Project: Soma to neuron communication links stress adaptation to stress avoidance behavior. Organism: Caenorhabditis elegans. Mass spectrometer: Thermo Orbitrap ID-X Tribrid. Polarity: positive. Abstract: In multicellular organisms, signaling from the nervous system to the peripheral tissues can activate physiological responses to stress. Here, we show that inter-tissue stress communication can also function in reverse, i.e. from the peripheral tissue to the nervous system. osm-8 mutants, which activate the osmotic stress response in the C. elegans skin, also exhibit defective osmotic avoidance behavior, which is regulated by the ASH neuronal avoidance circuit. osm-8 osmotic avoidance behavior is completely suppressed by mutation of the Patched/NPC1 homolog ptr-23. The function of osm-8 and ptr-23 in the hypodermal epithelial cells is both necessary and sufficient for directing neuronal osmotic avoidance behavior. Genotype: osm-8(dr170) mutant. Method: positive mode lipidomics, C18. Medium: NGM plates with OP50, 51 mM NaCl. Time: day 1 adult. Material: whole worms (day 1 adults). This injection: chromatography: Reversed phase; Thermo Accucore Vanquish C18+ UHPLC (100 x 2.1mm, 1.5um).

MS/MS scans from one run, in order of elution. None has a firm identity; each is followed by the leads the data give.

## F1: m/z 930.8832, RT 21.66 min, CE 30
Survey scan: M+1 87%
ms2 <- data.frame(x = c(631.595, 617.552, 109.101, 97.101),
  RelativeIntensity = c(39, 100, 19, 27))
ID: Ion formula probably C60H116NO5+. A better scan would help confirm this.

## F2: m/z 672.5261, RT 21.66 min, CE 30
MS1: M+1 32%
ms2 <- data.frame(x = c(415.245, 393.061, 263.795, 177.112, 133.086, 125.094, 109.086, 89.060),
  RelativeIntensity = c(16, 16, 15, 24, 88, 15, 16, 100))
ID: [M+NH4]+ of C34H70O11; a weak lead is CCCCCCCCCCCCCCOCCOCCOCCOCCOCCOCCOCCOCCOCCOCCO or something close to it. Class: Organooxygen compounds. (p = 0.66).
Ranked candidates for C34H70O11 [M+NH4]+: CCCCCCCCCCCCCCOCCOCCOCCOCCOCCOCCOCCOCCOCCOCCO 66%; none of these 34%

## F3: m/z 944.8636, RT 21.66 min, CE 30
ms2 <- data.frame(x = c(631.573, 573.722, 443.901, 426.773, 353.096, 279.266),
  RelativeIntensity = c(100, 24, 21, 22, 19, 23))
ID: Ion formula probably C60H114NO6+. The spectrum may be mixed.

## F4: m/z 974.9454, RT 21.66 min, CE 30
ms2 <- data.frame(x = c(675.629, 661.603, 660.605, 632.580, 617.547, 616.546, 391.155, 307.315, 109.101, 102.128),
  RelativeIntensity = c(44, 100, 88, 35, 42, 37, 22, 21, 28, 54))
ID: Low-mass fragments fit 109.101 C8H13+, 102.128 C6H16N+. No formula scored well. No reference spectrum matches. The spectrum may be mixed.

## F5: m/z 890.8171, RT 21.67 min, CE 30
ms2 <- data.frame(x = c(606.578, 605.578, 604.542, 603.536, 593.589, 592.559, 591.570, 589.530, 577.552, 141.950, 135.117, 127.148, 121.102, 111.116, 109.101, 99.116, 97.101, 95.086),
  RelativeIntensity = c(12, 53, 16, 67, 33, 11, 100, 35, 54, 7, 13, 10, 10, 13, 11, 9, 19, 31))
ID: Main product ions: 591.570 C39H75O3+, 135.117 C10H15+, 111.116 C8H15+, 109.101 C8H13+, 97.101 C7H13+, 95.086 C7H11+. C56H108NO6+; most likely C56H104O6 as [M+NH4]+. No structure assigned. The spectrum may be mixed.

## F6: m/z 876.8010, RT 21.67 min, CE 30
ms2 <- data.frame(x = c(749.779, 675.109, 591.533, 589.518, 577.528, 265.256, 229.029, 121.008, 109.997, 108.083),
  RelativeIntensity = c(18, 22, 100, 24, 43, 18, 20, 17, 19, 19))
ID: C55H106NO6+; most likely C55H102O6 as [M+NH4]+. No structure assigned. The spectrum may be mixed.

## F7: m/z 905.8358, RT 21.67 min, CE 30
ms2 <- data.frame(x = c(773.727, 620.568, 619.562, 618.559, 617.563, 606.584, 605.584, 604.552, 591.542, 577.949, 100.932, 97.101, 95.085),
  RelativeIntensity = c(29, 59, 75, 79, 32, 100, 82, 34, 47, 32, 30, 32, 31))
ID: Ion formula probably C57H110NO6+. What was isolated is the M+1 isotope of that ion. The spectrum may be mixed.

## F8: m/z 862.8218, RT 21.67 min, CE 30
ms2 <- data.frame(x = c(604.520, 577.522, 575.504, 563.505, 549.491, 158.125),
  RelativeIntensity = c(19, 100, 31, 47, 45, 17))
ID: Ion formula probably C55H108NO5+. The spectrum may be mixed.

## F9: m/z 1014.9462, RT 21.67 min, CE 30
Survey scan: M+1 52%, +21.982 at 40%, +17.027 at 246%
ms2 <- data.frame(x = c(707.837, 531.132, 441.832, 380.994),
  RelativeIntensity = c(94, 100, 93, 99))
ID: Ion formula probably C65H124NO6+. A better scan would help confirm this. Some main peaks are unassigned, so the spectrum may be mixed.

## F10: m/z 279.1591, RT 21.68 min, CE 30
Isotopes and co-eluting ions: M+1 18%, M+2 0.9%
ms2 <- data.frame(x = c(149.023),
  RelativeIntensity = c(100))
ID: C16H23O4+; most likely C16H22O4 as [M+H]+. No structure assigned. Class: Benzene and substituted derivatives. (p = 0.83).
Ranked candidates for C16H22O4 [M+H]+: Dibutyl phthalate, CCCCOC(=O)c1ccccc1C(=O)OCCCC 30%; Diisobutyl phthalate, CC(C)COC(=O)c1ccccc1C(=O)OCC(C)C 15%; Octyl hydrogen phthalate, CCCCCCCCOC(=O)c1ccccc1C(=O)O 4%; none of these 51%

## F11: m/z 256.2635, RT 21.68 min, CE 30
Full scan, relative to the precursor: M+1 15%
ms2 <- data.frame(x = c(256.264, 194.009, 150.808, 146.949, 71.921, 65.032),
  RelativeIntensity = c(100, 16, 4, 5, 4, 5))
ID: Ion formula probably C16H34NO+. A better scan would help confirm this.

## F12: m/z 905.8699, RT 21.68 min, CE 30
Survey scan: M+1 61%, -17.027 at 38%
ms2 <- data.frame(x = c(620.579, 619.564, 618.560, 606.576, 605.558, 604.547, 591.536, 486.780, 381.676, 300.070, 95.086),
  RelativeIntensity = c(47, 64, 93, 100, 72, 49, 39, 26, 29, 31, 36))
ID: Ion formula probably C58H114NO5+. What was isolated is the M+1 isotope of that ion.

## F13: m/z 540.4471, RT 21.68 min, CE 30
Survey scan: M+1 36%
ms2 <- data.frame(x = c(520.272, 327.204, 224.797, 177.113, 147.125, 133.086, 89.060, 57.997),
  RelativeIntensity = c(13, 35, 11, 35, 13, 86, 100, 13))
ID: [M+NH4]+ of C28H58O8; a weak lead is CCCCCCCCCCCCCCOCCOCCOCCOCCOCCOCCOCCO or something close to it. (p = 0.59).
Ranked candidates for C28H58O8 [M+NH4]+: CCCCCCCCCCCCCCOCCOCCOCCOCCOCCOCCOCCO 59%; none of these 41%

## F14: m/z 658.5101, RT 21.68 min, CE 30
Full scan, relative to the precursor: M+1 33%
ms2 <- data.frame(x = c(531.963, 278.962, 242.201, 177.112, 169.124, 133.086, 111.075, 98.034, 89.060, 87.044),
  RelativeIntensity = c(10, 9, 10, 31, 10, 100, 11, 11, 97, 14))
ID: Fragment formulas: 177.112 C8H17O4+, 133.086 C6H13O3+, 89.060 C4H9O2+. C33H72NO11+; most likely C33H68O11 as [M+NH4]+. No structure assigned. Class: Organooxygen compounds. (p = 0.76).
Ranked candidates for C33H68O11 [M+NH4]+: C13-Alcohol-10-ethoxylate, CCCCCCCCCCCCCOCCOCCOCCOCCOCCOCCOCCOCCOCCOCCO 23%; CCCCCCCCCCCC(C)OCCOCCOCCOCCOCCOCCOCCOCCOCCOCCO 20%; CC(C)CCCCCCCCCCOCCOCCOCCOCCOCCOCCOCCOCCOCCOCCO 5%; none of these 52%

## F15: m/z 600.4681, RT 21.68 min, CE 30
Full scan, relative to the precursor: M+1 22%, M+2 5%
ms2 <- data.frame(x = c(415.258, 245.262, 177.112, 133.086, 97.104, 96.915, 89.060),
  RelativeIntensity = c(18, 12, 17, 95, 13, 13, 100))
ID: [M+NH4]+ of C30H62O10; probably Polidocanol, CCCCCCCCCCCCOCCOCCOCCOCCOCCOCCOCCOCCOCCO or a near isomer. Class: Organooxygen compounds. (p = 0.70).
Ranked candidates for C30H62O10 [M+NH4]+: Polidocanol, CCCCCCCCCCCCOCCOCCOCCOCCOCCOCCOCCOCCOCCO 70%; none of these 30%

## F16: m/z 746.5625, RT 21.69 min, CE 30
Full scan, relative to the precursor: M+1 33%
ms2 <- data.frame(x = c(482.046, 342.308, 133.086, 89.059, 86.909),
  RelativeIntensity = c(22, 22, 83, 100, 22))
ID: C37H80NO13+; most likely C37H76O13 as [M+NH4]+. No structure assigned. (p = 0.72).
Ranked candidates for C37H76O13 [M+NH4]+: CCCCCCCCCCCCCOCCOCCOCCOCCOCCOCCOCCOCCOCCOCCOCCOCCO 10%; CCCCCCC(CCCCC)COCCOCCOCCOCCOCCOCCOCCOCCOCCOCCOCCOCCO 3%; none of these 87%
